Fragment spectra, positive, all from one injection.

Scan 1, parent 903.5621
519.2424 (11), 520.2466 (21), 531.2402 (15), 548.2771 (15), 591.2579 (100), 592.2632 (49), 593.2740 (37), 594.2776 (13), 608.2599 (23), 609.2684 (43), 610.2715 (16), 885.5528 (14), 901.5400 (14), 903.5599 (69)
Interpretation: Likely formula C55H74N4O7 ([M+H]+, ion C55H75N4O7+). Likely class: Tetrapyrroles and derivatives. Confidence 0.86. Observed at 596 s.
Peak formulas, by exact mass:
  519.2424 C34H33NO4+•
  520.2466 C34H34NO4+
  531.2402 C33H31N4O3+
  591.2579 C35H35N4O5+
  593.2740 C35H37N4O5+
  608.2599 C35H36N4O6+•
  609.2684 C35H37N4O6+
  885.5528 C55H73N4O6+ loss of H2O
  903.5599 precursor

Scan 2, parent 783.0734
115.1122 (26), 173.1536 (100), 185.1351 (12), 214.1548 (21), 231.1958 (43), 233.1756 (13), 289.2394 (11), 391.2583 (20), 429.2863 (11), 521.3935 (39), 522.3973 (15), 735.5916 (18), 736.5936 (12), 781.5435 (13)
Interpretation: Small ions: 173.1536 C10H21O2+, 115.1122 C7H15O+. Observed at 598 s.

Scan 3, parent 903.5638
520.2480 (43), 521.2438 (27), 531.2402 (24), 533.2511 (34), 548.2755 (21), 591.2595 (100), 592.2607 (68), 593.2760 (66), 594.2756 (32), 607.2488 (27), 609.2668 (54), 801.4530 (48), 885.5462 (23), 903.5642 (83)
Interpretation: Likely formula C55H74N4O7 ([M+H]+, ion C55H75N4O7+). Confidence 0.80. Observed at 598 s.
Peak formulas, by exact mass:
  520.2480 C34H34NO4+
  521.2438 C33H33N2O4+
  531.2402 C33H31N4O3+
  533.2511 C32H37O7+
  548.2755 C31H38N3O6+
  591.2595 C35H35N4O5+
  593.2760 C35H37N4O5+
  903.5642 precursor

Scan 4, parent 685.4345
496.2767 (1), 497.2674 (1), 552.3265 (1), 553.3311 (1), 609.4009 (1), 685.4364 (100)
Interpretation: Tentative composition C42H63NaO4P+. Another ion of the same compound would help confirm this. Observed at 616 s.

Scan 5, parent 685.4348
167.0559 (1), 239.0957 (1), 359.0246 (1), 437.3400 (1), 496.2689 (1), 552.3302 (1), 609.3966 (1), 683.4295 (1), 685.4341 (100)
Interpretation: Tentative composition C42H63NaO4P+. Another ion of the same compound would help confirm this. Observed at 618 s.

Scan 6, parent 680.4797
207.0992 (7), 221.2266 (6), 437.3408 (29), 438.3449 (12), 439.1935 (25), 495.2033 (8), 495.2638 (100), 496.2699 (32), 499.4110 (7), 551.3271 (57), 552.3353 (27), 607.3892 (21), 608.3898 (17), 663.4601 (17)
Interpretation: Tentatively Tris(2,4-di-tert-butylphenyl)phosphate, CC(C)(C)c1ccc(OP(=O)(Oc2ccc(C(C)(C)C)cc2C(C)(C)C)Oc2ccc(C(C)(C)C)cc2C(C)(C)C)c(C(C)(C)C)c1 (C42H63O4P, [M+NH4]+). Confidence 0.61. Observed at 619 s.
Peak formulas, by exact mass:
  221.2266 C16H29+
  495.2638 C30H40O4P+
  551.3271 C34H48O4P+
  552.3353 C34H49O4P+•
  607.3892 C38H56O4P+ loss of C4H11N
Ranked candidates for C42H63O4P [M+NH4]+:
  Tris(2,4-di-tert-butylphenyl)phosphate, CC(C)(C)c1ccc(OP(=O)(Oc2ccc(C(C)(C)C)cc2C(C)(C)C)Oc2ccc(C(C)(C)C)cc2C(C)(C)C)c(C(C)(C)C)c1 (61%)
  tris(3,5-ditert-butylphenyl) phosphate, CC(C)(C)c1cc(OP(=O)(Oc2cc(C(C)(C)C)cc(C(C)(C)C)c2)Oc2cc(C(C)(C)C)cc(C(C)(C)C)c2)cc(C(C)(C)C)c1 (9%)
  tris(2,5-ditert-butylphenyl) phosphate, CC(C)(C)c1ccc(C(C)(C)C)c(OP(=O)(Oc2cc(C(C)(C)C)ccc2C(C)(C)C)Oc2cc(C(C)(C)C)ccc2C(C)(C)C)c1 (4%)
  something else (26%)

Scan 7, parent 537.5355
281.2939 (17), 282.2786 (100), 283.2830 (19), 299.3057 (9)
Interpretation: Tentatively N-[2-(hexadecanoylamino)ethyl]hexadecanamide, CCCCCCCCCCCCCCCC(=O)NCCNC(=O)CCCCCCCCCCCCCCC or a related isomer (C34H68N2O2, [M+H]+). Confidence 0.68. Observed at 624 s.
Peak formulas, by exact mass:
  281.2939 C18H37N2+
  282.2786 C18H36NO+
  299.3057 C18H39N2O+
Ranked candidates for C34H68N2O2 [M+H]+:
  N-[2-(hexadecanoylamino)ethyl]hexadecanamide, CCCCCCCCCCCCCCCC(=O)NCCNC(=O)CCCCCCCCCCCCCCC (68%)
  something else (32%)

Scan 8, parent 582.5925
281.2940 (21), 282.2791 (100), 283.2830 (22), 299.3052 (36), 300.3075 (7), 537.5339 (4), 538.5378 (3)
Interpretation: [M+NH4]+ of C36H72N2O2; probably N-[2-(hexadecanoylamino)ethyl]octadecanamide, CCCCCCCCCCCCCCCCCC(=O)NCCNC(=O)CCCCCCCCCCCCCCC or a near isomer. Confidence 0.71. Observed at 626 s.
Peak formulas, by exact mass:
  281.2940 C18H37N2+
  282.2791 C18H36NO+
  299.3052 C18H39N2O+
  537.5339 C34H69N2O2+ loss of C2H7N
Ranked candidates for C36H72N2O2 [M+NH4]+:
  N-[2-(hexadecanoylamino)ethyl]octadecanamide, CCCCCCCCCCCCCCCCCC(=O)NCCNC(=O)CCCCCCCCCCCCCCC (71%)
  something else (29%)

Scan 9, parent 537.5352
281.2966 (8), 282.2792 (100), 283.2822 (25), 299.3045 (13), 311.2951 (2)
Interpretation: Tentatively N-[2-(hexadecanoylamino)ethyl]hexadecanamide, CCCCCCCCCCCCCCCC(=O)NCCNC(=O)CCCCCCCCCCCCCCC or a related isomer (C34H68N2O2, [M+H]+). Likely class: Fatty Acyls. Confidence 0.68. Observed at 627 s.
Peak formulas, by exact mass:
  282.2792 C18H36NO+
  299.3045 C18H39N2O+
Ranked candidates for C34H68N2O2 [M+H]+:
  N-[2-(hexadecanoylamino)ethyl]hexadecanamide, CCCCCCCCCCCCCCCC(=O)NCCNC(=O)CCCCCCCCCCCCCCC (68%)
  something else (32%)

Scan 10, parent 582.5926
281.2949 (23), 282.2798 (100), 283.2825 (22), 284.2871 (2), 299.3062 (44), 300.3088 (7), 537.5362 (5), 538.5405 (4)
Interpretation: [M+NH4]+ of C36H72N2O2; probably N-[2-(hexadecanoylamino)ethyl]octadecanamide, CCCCCCCCCCCCCCCCCC(=O)NCCNC(=O)CCCCCCCCCCCCCCC or a near isomer. Confidence 0.71. Observed at 627 s.
Peak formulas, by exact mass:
  281.2949 C18H37N2+
  282.2798 C18H36NO+
  299.3062 C18H39N2O+
  537.5362 C34H69N2O2+ loss of C2H7N
Ranked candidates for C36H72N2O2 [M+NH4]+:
  N-[2-(hexadecanoylamino)ethyl]octadecanamide, CCCCCCCCCCCCCCCCCC(=O)NCCNC(=O)CCCCCCCCCCCCCCC (71%)
  something else (29%)

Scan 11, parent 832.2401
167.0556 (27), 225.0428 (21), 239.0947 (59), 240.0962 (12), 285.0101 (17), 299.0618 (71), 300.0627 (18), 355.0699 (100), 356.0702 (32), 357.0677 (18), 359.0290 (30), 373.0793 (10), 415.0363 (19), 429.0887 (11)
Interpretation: Reads as siloxane background ion. Confidence 0.95. Observed at 628 s.

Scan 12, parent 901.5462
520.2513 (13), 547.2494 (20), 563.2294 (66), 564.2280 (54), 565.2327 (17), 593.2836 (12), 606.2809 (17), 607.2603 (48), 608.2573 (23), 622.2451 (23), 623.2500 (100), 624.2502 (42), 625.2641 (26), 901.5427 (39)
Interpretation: Tentative composition C55H73N4O7+. This scan alone may not settle the call. Confidence 0.72. Observed at 628 s.
Peak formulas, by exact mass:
  520.2513 C37H32N2O+•
  547.2494 C36H35O5+
  563.2294 C33H31N4O5+
  606.2809 C36H38N4O5+•
  623.2500 C35H35N4O7+
  625.2641 C35H37N4O7+
  901.5427 precursor

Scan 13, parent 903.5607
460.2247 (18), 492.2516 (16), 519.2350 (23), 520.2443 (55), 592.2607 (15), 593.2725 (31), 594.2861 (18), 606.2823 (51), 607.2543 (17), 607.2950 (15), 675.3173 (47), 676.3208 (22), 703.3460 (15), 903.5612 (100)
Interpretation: Likely formula C55H74N4O7 ([M+H]+, ion C55H75N4O7+). Confidence 0.77. Observed at 630 s.
Peak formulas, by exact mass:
  492.2516 C33H34NO3+
  519.2350 C31H35O7+
  520.2443 C29H34N3O6+
  593.2725 C35H37N4O5+
  594.2861 C37H40NO6+
  606.2823 C38H40NO6+
  607.2543 C35H35N4O6+
  607.2950 C38H41NO6+•
  675.3173 C40H43N4O6+
  703.3460 C42H47N4O6+
  903.5612 precursor

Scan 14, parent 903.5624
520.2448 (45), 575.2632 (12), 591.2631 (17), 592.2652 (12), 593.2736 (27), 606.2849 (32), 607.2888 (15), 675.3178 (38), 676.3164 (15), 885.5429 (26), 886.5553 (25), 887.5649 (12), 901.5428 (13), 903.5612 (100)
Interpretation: Likely formula C55H74N4O7 ([M+H]+, ion C55H75N4O7+). Confidence 0.78. Observed at 632 s.
Peak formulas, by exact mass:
  520.2448 C29H34N3O6+
  575.2632 C35H35N4O4+
  591.2631 C37H37NO6+•
  592.2652 C35H36N4O5+•
  593.2736 C35H37N4O5+
  606.2849 C38H40NO6+
  675.3178 C40H43N4O6+
  676.3164 C41H44N2O7+•
  886.5553 C55H74N4O6+•
  903.5612 precursor

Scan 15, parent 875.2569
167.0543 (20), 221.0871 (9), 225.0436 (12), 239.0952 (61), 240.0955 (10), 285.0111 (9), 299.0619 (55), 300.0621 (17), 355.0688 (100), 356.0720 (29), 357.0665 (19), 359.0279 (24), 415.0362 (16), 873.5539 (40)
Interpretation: Reads as siloxane background ion. Confidence 0.95. Observed at 632 s.

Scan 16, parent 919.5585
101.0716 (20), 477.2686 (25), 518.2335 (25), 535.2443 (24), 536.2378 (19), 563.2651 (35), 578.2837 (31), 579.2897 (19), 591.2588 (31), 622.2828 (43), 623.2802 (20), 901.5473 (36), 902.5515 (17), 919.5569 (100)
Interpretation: Neutral losses: H2O to 901.5473. Small ions: 101.0716 C4H9N2O+. Observed at 634 s.

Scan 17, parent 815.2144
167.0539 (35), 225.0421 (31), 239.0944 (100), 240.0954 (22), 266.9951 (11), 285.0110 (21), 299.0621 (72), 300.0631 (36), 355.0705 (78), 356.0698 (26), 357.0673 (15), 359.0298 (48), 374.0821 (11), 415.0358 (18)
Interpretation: Reads as siloxane background ion. Confidence 0.95. Observed at 635 s.

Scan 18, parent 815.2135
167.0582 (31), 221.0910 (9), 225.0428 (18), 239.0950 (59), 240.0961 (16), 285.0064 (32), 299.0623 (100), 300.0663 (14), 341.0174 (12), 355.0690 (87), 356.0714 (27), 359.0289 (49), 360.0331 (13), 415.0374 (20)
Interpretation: Reads as siloxane background ion. Confidence 0.95. Observed at 636 s.

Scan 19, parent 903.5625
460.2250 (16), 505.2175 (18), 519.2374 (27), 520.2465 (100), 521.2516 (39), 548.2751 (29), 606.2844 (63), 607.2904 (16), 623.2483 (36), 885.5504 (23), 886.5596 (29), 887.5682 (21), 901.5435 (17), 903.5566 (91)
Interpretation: Likely formula C55H74N4O7 ([M+H]+, ion C55H75N4O7+). This scan alone may not settle the call. Confidence 0.75. Observed at 641 s.
Peak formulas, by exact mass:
  520.2465 C34H34NO4+
  548.2751 C31H38N3O6+
  606.2844 C38H40NO6+
  623.2483 C35H35N4O7+
  885.5504 C55H73N4O6+ loss of H2O
  886.5596 C55H74N4O6+•
  903.5566 precursor

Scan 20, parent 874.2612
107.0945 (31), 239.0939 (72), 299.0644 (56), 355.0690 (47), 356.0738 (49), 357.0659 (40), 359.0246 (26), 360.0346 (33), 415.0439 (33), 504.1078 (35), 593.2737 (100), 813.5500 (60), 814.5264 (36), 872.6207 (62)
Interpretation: Reads as siloxane background ion. This scan alone may not settle the call. Confidence 0.93. Observed at 642 s.

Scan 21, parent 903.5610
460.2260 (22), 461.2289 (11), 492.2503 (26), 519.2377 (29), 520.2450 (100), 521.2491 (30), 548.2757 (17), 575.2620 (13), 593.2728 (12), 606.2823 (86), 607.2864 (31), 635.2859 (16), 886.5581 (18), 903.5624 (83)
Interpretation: Likely formula C55H74N4O7 ([M+H]+, ion C55H75N4O7+). This scan alone may not settle the call. Confidence 0.72. Observed at 644 s.
Peak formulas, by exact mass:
  460.2260 C32H30NO2+
  520.2450 C29H34N3O6+
  548.2757 C31H38N3O6+
  593.2728 C35H37N4O5+
  606.2823 C38H40NO6+
  635.2859 C37H39N4O6+
  886.5581 C55H74N4O6+•
  903.5624 precursor

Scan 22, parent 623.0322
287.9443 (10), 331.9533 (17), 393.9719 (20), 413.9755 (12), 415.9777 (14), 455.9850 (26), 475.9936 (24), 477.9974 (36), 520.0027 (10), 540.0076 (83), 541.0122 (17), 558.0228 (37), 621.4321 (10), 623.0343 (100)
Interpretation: Unassigned. Observed at 648 s.

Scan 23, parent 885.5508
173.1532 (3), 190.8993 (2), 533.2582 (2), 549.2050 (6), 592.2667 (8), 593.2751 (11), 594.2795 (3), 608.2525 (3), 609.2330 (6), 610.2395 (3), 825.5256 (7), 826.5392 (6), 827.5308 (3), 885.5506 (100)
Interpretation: Tentative composition C55H73N4O6+. Observed at 650 s.

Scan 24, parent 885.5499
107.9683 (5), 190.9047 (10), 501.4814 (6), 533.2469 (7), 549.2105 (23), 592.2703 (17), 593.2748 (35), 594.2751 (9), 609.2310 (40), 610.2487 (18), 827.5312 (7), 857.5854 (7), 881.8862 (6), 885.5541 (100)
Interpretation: Tentative composition C55H73N4O6+. Likely class: Tetrapyrroles and derivatives. Confidence 0.58. Observed at 651 s.
Peak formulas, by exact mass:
  549.2105 C32H29N4O5+
  592.2703 C37H38NO6+
  593.2748 C35H37N4O5+
  594.2751 C41H38O4+•
  827.5312 C54H71N2O5+ loss of CH2N2O
  885.5541 precursor

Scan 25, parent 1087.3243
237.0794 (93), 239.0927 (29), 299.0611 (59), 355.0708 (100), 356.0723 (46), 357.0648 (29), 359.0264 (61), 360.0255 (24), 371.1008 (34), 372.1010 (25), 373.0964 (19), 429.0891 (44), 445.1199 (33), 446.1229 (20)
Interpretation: Reads as siloxane background ion. Confidence 0.95. Observed at 656 s.

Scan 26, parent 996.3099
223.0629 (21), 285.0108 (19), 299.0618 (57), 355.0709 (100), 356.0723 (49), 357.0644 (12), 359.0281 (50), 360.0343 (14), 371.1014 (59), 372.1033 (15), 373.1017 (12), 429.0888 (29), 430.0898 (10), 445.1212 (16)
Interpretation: Reads as siloxane background ion. Confidence 0.95. Observed at 657 s.

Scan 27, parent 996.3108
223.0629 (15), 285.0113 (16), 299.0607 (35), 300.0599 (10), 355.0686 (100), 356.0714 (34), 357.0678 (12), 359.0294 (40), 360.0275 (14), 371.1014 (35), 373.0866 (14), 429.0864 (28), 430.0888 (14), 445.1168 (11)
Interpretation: Reads as siloxane background ion. Confidence 0.95. Observed at 661 s.

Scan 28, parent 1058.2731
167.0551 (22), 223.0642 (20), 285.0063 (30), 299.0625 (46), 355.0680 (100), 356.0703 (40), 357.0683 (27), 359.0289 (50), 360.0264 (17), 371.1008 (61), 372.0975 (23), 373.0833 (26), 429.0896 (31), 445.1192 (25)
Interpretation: Reads as siloxane background ion. Confidence 0.95. Observed at 666 s.

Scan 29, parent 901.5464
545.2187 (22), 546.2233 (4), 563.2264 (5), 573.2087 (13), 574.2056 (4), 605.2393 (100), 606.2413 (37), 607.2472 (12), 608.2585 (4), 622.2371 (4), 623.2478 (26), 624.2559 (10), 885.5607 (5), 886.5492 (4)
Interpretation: Tentatively C=Cc1c(C)c2cc3nc(c4c5[nH]c(cc6nc(cc1[nH]2)C(C=O)=C6CC)c(C)c5C(=O)C4(O)C(=O)OC)C(CCC(=O)OCC=C(C)CCCC(C)CCCC(C)CCCC(C)C)C3C or a related isomer (C55H72N4O7, [M+H]+). Likely class: Tetrapyrroles and derivatives. Confidence 0.51. Observed at 669 s.
Peak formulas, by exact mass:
  545.2187 C33H29N4O4+
  563.2264 C33H31N4O5+
  605.2393 C35H33N4O6+
  623.2478 C35H35N4O7+
  624.2559 C35H36N4O7+•
Ranked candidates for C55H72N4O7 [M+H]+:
  C=Cc1c(C)c2cc3nc(c4c5[nH]c(cc6nc(cc1[nH]2)C(C=O)=C6CC)c(C)c5C(=O)C4(O)C(=O)OC)C(CCC(=O)OCC=C(C)CCCC(C)CCCC(C)CCCC(C)C)C3C (51%)
  something else (49%)

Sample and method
Sample origin: Atta texana
Mass spectrometer: maXis
Sample metadata: setting: fungus garden layer B; material: fungus garden; extract: dichloromethane-methanol (2:1); method: C18 reversed phase LC, maXis Q-TOF, ESI positive
Title: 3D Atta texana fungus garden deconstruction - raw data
